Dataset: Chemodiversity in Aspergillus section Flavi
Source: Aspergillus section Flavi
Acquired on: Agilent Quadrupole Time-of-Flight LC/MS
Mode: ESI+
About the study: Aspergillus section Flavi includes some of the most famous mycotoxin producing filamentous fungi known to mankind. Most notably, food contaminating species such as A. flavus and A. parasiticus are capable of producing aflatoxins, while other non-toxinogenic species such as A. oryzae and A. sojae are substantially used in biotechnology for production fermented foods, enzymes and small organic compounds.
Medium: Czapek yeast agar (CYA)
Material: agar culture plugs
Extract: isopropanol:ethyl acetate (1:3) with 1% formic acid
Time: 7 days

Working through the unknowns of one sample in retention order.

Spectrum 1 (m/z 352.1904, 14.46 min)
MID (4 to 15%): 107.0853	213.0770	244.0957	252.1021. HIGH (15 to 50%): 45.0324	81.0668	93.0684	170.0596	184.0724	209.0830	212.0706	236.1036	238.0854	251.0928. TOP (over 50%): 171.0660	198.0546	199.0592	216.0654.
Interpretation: Composition C22H26NO3+; not identified further. This scan alone may not settle the call.
Peak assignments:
  45.0324 = C2H5O+
  107.0853 = C8H11+
  170.0596 = C11H8NO+
  198.0546 = C12H8NO2+
  209.0830 = C14H11NO+•
  212.0706 = C13H10NO2+
  213.0770 = C13H11NO2+•
  216.0654 = C12H10NO3+
  238.0854 = C15H12NO2+
  244.0957 = C14H14NO3+
  251.0928 = C16H13NO2+•
  252.1021 = C16H14NO2+

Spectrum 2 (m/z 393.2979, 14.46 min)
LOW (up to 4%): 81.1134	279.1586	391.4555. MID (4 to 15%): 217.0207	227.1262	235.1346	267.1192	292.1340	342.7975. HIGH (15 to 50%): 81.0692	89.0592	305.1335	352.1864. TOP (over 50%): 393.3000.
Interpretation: Ion formula probably C24H41O4+. This scan alone may not settle the call.
Peak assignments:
  81.0692 = C6H9+
  227.1262 = C12H19O4+
  393.3000 = C24H41O4+ (precursor)

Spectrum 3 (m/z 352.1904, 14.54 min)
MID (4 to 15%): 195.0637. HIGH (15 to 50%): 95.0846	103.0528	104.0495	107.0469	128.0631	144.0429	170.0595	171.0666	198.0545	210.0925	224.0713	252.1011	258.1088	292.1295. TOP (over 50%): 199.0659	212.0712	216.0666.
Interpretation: Ion formula probably C22H26NO3+.

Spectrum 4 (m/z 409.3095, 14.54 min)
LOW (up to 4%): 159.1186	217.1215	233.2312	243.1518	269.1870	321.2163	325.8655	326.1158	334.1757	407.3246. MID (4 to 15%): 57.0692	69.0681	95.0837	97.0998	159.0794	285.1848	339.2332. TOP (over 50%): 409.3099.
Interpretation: Ion formula probably C28H41O2+.

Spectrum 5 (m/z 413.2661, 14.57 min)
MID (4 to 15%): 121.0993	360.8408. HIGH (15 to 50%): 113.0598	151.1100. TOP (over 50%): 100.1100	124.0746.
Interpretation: Composition C24H38NaO4+; not identified further. This scan alone may not settle the call. Some main peaks are unassigned, so the spectrum may be mixed.

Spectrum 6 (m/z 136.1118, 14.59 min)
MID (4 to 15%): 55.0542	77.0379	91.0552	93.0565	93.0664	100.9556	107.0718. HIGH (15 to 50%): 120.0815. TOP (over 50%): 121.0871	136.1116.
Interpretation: Composition C9H14N+; not identified further. This scan alone may not settle the call.

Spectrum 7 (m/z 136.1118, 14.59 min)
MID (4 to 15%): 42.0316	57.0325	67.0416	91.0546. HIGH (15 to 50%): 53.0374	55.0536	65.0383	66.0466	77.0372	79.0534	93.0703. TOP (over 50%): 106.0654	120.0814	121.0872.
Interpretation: Composition C9H14N+; not identified further. This scan alone may not settle the call.
Peak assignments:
  55.0536 = C4H7+ (loss of C5H7N)
  65.0383 = C5H5+ (loss of C4H9N)
  79.0534 = C6H7+ (loss of C3H7N)
  91.0546 = C7H7+ (loss of C2H7N)
  93.0703 = C7H9+ (loss of C2H5N)
  106.0654 = C7H8N+ (loss of C2H6)
  120.0814 = C8H10N+ (loss of CH4)

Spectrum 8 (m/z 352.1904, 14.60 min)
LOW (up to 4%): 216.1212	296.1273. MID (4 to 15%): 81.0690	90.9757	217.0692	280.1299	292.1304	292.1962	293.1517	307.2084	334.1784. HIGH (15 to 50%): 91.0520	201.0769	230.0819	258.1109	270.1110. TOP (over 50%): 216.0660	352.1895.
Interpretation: Ion formula probably C22H26NO3+.
Peak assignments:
  81.0690 = C6H9+
  201.0769 = C12H11NO2+•
  216.0660 = C12H10NO3+
  258.1109 = C15H16NO3+ (loss of C7H10)
  270.1110 = C16H16NO3+ (loss of C6H10)
  293.1517 = C20H21O2+ (loss of C2H5NO)
  334.1784 = C22H24NO2+ (loss of H2O)
  352.1895 = C22H26NO3+ (precursor)

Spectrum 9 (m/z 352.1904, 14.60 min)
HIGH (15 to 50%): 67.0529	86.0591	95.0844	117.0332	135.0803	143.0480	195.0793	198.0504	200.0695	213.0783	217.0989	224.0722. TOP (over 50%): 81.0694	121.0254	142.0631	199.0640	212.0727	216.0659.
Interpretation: Ion formula probably C22H26NO3+.

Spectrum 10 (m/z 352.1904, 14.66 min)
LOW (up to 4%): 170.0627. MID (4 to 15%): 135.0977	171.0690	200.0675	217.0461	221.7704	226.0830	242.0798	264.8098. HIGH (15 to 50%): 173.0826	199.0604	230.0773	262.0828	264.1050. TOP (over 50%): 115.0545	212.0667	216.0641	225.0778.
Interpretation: Ion formula probably C22H26NO3+.
Peak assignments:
  115.0545 = C9H7+
  173.0826 = C11H11NO+•
  216.0641 = C12H10NO3+
  225.0778 = C14H11NO2+•
  242.0798 = C14H12NO3+

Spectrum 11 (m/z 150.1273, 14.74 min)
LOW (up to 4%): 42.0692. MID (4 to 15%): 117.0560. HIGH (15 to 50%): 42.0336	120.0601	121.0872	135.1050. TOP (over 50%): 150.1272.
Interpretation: Composition C10H16N+; not identified further.

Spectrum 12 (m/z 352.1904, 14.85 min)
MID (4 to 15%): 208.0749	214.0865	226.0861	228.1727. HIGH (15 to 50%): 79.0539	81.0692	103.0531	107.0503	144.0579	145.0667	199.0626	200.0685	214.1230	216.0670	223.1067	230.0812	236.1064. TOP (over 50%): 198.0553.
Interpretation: Ion formula probably C22H26NO3+.
Candidates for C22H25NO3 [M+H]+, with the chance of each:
  CC1(C)CCC(C)(C)c2cc(C(=O)Nc3ccc(C(=O)O)cc3)ccc21, p=0.10
  Leporin B, CC=CC1Oc2c(-c3ccccc3)cn(O)c(=O)c2C2C(C)CCCC12, p=0.06
  none of these, p=0.84
Peak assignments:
  79.0539 = C6H7+
  81.0692 = C6H9+
  103.0531 = C8H7+
  198.0553 = C12H8NO2+
  199.0626 = C12H9NO2+•
  208.0749 = C14H10NO+
  214.0865 = C13H12NO2+
  214.1230 = C14H16NO+
  226.0861 = C14H12NO2+
  230.0812 = C13H12NO3+
  236.1064 = C16H14NO+

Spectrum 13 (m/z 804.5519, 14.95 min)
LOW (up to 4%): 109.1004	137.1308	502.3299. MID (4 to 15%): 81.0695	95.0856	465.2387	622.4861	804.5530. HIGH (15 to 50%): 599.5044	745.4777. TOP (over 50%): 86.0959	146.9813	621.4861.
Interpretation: A weak lead: PC 36:4, C44H80NO8P, [M+Na]+.
Peak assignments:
  81.0695 = C6H9+
  86.0959 = C5H12N+
  95.0856 = C7H11+
  146.9813 = C2H5NaO4P+
  745.4777 = C41H71NaO8P+ (loss of C3H9N)
  804.5530 = C44H80NNaO8P+ (precursor)

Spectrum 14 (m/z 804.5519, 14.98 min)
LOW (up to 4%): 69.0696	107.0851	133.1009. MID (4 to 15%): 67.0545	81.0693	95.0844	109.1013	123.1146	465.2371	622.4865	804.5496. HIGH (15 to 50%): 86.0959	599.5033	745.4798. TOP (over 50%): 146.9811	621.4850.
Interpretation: A weak lead: PC 36:4, C44H80NO8P, [M+Na]+.
Peak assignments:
  67.0545 = C5H7+
  81.0693 = C6H9+
  86.0959 = C5H12N+
  95.0844 = C7H11+
  109.1013 = C8H13+
  146.9811 = C2H5NaO4P+
  599.5033 = C39H67O4+
  745.4798 = C41H71NaO8P+ (loss of C3H9N)
  804.5496 = C44H80NNaO8P+ (precursor)

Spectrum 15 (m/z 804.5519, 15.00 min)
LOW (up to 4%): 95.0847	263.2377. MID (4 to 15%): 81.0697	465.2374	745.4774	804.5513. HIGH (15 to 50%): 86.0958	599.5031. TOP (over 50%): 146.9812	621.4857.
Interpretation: A weak lead: PC 36:4, C44H80NO8P, [M+Na]+.
Peak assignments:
  81.0697 = C6H9+
  86.0958 = C5H12N+
  146.9812 = C2H5NaO4P+
  599.5031 = C39H67O4+
  745.4774 = C41H71NaO8P+ (loss of C3H9N)
  804.5513 = C44H80NNaO8P+ (precursor)

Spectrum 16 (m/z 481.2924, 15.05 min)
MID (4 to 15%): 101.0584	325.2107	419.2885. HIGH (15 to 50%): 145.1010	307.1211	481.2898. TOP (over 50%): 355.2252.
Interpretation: C28H42NaO5+; most likely C28H42O5 as [M+Na]+. No structure assigned. This scan alone may not settle the call.
Candidates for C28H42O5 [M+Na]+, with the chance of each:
  Chaxine B, CC(C)C(C)C=CC(C)C1CCC2C(=CC(=O)OC3(C)CCC(O)CC3=O)C(=O)CCC21C, p=0.29
  none of these, p=0.71
Peak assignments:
  145.1010 = C11H13+
  481.2898 = C28H42NaO5+ (precursor)

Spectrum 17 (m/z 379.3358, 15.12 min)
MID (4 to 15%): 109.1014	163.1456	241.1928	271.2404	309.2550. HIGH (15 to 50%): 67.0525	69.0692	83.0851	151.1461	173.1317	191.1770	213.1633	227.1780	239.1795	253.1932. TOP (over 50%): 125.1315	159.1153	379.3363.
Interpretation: Ion formula probably C28H43+.
Peak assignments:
  69.0692 = C5H9+
  83.0851 = C6H11+
  109.1014 = C8H13+
  125.1315 = C9H17+
  173.1317 = C13H17+
  213.1633 = C16H21+
  227.1780 = C17H23+
  239.1795 = C18H23+
  253.1932 = C19H25+
  271.2404 = C20H31+
  379.3363 = C28H43+ (precursor)

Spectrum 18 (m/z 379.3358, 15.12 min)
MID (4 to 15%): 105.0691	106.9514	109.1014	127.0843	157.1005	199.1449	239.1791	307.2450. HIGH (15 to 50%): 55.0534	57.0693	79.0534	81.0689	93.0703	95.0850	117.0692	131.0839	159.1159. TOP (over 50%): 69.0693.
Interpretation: Composition C28H43+; not identified further. Likely class: Steroids and steroid derivatives. This scan alone may not settle the call.
Candidates, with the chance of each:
  Ergosterol, CC(C)C(C)C=CC(C)C1CCC2C3=CC=C4CC(O)CCC4(C)C3CCC21C as [M+H-H2O]+, p=0.23
  CC(C)C(C)C=CC(C)C1CCC2C3C(O)C=C4CC(O)CCC4(C)C3CCC12C as [M+H-2H2O]+, p=0.07
  CC1=C(C=CC2=CCCC3(C)C2CCC3C(C)C=CC(C)C(C)C)CC(O)CC1 as [M+H-H2O]+, p=0.04
  ergosta-7,22-diene-3beta,6beta-diol, CC(C)C(C)C=CC(C)C1CCC2C3=CC(O)C4CC(O)CCC4(C)C3CCC21C as [M+H-2H2O]+, p=0.03
  none of these, p=0.63
Peak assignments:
  55.0534 = C4H7+
  57.0693 = C4H9+
  69.0693 = C5H9+
  79.0534 = C6H7+
  81.0689 = C6H9+
  93.0703 = C7H9+
  95.0850 = C7H11+
  105.0691 = C8H9+
  109.1014 = C8H13+
  117.0692 = C9H9+
  157.1005 = C12H13+
  159.1159 = C12H15+
  239.1791 = C18H23+

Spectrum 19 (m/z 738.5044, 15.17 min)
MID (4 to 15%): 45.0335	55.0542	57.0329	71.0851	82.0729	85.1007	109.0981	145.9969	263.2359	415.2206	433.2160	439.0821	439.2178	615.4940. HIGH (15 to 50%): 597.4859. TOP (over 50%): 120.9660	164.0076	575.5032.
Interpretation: Composition C39H74NNaO8P+; not identified further. Likely class: Glycerophospholipids.
Peak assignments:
  45.0335 = C2H5O+
  55.0542 = C4H7+
  57.0329 = C3H5O+
  71.0851 = C5H11+
  85.1007 = C6H13+
  145.9969 = C2H6NNaO3P+
  164.0076 = C2H8NNaO4P+
  263.2359 = C18H31O+
  415.2206 = C19H37NaO6P+
  575.5032 = C37H67O4+
  615.4940 = C37H68NaO5+

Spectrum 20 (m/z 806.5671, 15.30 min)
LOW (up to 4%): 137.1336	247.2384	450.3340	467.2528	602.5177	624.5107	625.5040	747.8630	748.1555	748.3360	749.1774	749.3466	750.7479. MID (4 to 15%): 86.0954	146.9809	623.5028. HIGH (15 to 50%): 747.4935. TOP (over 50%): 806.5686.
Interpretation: Likely the lipid PC 36:3 (C44H82NO8P, [M+Na]+).
Peak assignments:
  86.0954 = C5H12N+
  146.9809 = C2H5NaO4P+
  747.4935 = C41H73NaO8P+ (loss of C3H9N)
  806.5686 = C44H82NNaO8P+ (precursor)

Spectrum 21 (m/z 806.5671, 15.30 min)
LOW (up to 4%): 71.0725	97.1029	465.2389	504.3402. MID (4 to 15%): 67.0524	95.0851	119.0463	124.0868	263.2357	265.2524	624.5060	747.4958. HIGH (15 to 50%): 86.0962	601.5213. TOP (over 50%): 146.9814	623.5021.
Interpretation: C44H82NNaO8P+; most likely C44H82NO8P as [M+Na]+. No structure assigned. Likely class: Glycerophospholipids.
Peak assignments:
  86.0962 = C5H12N+
  95.0851 = C7H11+
  119.0463 = C6H8NaO+
  146.9814 = C2H5NaO4P+
  263.2357 = C18H31O+
  265.2524 = C18H33O+
  601.5213 = C42H67NO+•

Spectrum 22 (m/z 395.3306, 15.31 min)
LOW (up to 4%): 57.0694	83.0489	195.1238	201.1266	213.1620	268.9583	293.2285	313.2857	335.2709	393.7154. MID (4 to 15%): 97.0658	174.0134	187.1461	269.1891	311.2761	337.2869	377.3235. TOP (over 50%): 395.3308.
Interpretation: Ion formula probably C28H43O+.

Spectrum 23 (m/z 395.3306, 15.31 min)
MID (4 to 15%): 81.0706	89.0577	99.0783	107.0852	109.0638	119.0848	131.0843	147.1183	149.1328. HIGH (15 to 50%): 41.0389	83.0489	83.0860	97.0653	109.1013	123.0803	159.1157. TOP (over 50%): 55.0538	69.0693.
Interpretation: C28H43O+; most likely C28H42O as [M+H]+. No structure assigned. Likely class: Steroids and steroid derivatives.
Candidates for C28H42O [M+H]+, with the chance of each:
  CC(C)C(C)C=CC(C)C1CCC2=C3CCC4=CC(=O)CCC4(C)C3CCC21C (in silico), p=0.14
  CC(C)C(C)C=CC(C)C1CCC2C1CCC1C3(C)CCC(=O)C=C3C=CC21C, p=0.05
  none of these, p=0.81
Peak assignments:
  41.0389 = C3H5+
  55.0538 = C4H7+
  69.0693 = C5H9+
  81.0706 = C6H9+
  83.0489 = C5H7O+
  83.0860 = C6H11+
  97.0653 = C6H9O+
  107.0852 = C8H11+
  109.0638 = C7H9O+
  109.1013 = C8H13+
  119.0848 = C9H11+
  123.0803 = C8H11O+
  131.0843 = C10H11+
  149.1328 = C11H17+
  159.1157 = C12H15+

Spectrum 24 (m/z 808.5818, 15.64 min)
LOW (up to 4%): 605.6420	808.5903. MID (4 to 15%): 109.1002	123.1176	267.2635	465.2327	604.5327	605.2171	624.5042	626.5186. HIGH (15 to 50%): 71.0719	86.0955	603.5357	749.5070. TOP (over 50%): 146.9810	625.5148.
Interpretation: Ion formula probably C44H84NNaO8P+. Likely class: Glycerophospholipids.
Peak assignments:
  86.0955 = C5H12N+
  109.1002 = C8H13+
  146.9810 = C2H5NaO4P+
  749.5070 = C41H75NaO8P+ (loss of C3H9N)
  808.5903 = C44H84NNaO8P+ (precursor)

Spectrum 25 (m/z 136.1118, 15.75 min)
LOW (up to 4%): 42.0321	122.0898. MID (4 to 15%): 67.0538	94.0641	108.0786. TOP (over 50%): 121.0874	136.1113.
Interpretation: Composition C9H14N+; not identified further. This scan alone may not settle the call.
Peak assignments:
  67.0538 = C5H7+ (loss of C4H7N)
  94.0641 = C6H8N+ (loss of C3H6)
  121.0874 = C8H11N+•
  136.1113 = C9H14N+ (precursor)
